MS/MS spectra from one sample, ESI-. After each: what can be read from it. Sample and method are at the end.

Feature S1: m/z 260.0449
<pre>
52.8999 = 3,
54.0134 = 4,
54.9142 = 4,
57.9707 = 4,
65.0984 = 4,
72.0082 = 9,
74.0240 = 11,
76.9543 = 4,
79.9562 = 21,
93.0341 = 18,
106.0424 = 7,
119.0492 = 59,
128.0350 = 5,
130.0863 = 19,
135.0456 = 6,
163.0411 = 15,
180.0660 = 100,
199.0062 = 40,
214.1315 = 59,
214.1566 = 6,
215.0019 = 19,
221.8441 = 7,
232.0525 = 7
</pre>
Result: No confident match or formula. The spectrum may be mixed. Retention 2.8 min. CE 40.

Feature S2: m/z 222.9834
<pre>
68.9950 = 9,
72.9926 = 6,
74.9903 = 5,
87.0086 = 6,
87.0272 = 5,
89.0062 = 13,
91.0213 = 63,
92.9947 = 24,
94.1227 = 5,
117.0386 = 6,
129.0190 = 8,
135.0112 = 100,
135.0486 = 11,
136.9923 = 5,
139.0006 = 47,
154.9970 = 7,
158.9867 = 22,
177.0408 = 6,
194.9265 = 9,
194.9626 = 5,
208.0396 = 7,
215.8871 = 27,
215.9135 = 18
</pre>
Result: Unassigned. The spectrum may be mixed. Retention 2.9 min. CE 40.

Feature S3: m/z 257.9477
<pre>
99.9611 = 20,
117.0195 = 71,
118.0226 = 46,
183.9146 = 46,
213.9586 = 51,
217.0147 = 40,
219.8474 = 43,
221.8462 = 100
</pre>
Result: Likely inorganic or metal-containing ion. The spectrum may be mixed. Retention 2.8 min. CE 40.

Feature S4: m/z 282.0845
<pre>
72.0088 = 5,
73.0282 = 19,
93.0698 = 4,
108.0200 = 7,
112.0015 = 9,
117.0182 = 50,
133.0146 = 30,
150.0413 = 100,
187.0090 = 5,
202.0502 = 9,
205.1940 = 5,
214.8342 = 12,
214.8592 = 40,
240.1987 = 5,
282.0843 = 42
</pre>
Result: Tentatively Guanosine, Nc1nc2c(ncn2C2OC(CO)C(O)C2O)c(=O)[nH]1 or a related isomer (C10H13N5O5, [M-H]-). Likely class: Purine nucleosides. The spectrum may be mixed. Retention 2.8 min. CE 40.
Peak assignments: 282.0843 precursor; 187.0090 C4H3N4O5-; 150.0413 C5H4N5O-; 117.0182 C4H5O4-; 108.0200 C4H2N3O-; 73.0282 C3H5O2-; 72.0088 C2H2NO2-
Structure candidates for C10H13N5O5 [M-H]-, most likely first: Guanosine, Nc1nc2c(ncn2C2OC(CO)C(O)C2O)c(=O)[nH]1 0.20; Crotonoside, Nc1nc(O)nc2c1ncn2C1OC(CO)C(O)C1O 0.03; not listed 0.77

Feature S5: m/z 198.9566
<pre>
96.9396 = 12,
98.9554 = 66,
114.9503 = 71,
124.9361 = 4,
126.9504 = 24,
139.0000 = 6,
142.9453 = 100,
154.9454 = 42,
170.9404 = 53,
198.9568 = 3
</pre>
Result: Likely inorganic or metal-containing ion. The spectrum may be mixed. Retention 2.9 min. CE 40.

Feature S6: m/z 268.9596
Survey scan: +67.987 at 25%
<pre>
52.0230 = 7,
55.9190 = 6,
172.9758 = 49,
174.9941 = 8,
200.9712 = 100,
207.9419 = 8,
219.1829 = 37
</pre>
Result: Likely inorganic or metal-containing ion. Retention 2.9 min. CE 40.

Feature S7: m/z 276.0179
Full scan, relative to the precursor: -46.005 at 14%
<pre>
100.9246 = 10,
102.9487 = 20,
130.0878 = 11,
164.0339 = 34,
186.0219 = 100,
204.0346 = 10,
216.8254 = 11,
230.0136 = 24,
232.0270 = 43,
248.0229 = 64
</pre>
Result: Best ion formula, uncertain: C9H10NO7S-. Retention 2.8 min. CE 40.
Peak assignments: 232.0270 C8H10NO5S-; 186.0219 C7H8NO3S-; 164.0339 C8H6NO3-

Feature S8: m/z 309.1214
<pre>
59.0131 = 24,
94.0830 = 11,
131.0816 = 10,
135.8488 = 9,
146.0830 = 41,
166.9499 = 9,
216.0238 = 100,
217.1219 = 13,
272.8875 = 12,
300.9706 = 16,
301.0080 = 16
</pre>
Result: Not annotated. The spectrum may be mixed. Retention 2.8 min. CE 40.

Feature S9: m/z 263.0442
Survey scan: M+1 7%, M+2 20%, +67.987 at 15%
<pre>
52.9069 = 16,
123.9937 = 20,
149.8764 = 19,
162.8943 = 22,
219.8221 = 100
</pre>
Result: Likely inorganic or metal-containing ion. Retention 2.9 min. CE 40.

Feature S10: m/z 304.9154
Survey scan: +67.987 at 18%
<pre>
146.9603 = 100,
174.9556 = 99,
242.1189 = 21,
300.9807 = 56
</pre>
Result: Likely inorganic or metal-containing ion. Retention 2.9 min. CE 40.

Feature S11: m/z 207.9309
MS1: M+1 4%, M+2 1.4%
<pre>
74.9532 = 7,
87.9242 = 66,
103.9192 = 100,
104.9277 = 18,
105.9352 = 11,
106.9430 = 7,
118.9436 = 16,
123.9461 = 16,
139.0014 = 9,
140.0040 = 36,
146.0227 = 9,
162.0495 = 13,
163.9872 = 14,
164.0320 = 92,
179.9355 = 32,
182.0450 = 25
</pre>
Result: Likely inorganic or metal-containing ion. Retention 2.9 min. CE 40.

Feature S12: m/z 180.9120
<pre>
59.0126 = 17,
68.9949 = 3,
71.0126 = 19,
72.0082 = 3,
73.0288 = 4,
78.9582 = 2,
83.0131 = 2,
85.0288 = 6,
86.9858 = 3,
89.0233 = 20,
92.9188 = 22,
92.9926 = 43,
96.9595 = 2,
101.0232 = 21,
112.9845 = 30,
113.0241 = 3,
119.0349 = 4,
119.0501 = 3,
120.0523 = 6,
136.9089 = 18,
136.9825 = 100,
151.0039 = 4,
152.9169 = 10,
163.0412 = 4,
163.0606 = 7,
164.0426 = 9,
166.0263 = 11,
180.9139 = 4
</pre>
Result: Not annotated. The spectrum may be mixed. Retention 2.9 min. CE 40.

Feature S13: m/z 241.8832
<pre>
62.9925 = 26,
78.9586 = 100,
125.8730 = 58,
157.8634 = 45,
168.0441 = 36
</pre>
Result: Likely inorganic or metal-containing ion. The spectrum may be mixed. Retention 2.9 min. CE 40.

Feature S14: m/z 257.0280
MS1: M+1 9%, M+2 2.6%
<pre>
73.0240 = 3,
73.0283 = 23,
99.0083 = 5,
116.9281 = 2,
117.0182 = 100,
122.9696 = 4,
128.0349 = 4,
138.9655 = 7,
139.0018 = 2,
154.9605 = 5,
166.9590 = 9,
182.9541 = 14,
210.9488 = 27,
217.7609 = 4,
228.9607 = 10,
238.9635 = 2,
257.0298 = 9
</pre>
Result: Likely inorganic or metal-containing ion. Retention 2.8 min. CE 40.

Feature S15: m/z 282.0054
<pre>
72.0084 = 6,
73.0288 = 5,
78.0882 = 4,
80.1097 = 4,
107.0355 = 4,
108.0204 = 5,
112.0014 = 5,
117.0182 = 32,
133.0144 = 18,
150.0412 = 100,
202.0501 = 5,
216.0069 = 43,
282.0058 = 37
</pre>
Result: Composition C9H9NNaO6S-; not identified further. This ion alone may not settle the call. The spectrum may be mixed. Retention 2.9 min. CE 40.

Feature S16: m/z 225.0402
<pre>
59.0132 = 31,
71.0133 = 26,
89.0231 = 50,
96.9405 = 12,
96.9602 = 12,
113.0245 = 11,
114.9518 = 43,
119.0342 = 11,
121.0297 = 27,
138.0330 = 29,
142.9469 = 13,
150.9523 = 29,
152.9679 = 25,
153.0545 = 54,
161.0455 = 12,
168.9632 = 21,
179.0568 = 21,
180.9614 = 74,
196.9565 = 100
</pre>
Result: Best ion formula, uncertain: C10H9O6-. This spectrum alone may not be enough to confirm it. Some main peaks are unassigned, so the spectrum may be mixed. The spectrum may be mixed. Retention 2.9 min. CE 40.

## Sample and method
Source: Triticum aestivum
Mass spectrometer: Thermo Q Exactive HF-X Orbitrap
Method: negative polarity, C18
Material: grain
Strain: Zhoumai 22
Extract: 80% methanol
Run details: cultivar: ZM22; sample source: wheat grains
Study: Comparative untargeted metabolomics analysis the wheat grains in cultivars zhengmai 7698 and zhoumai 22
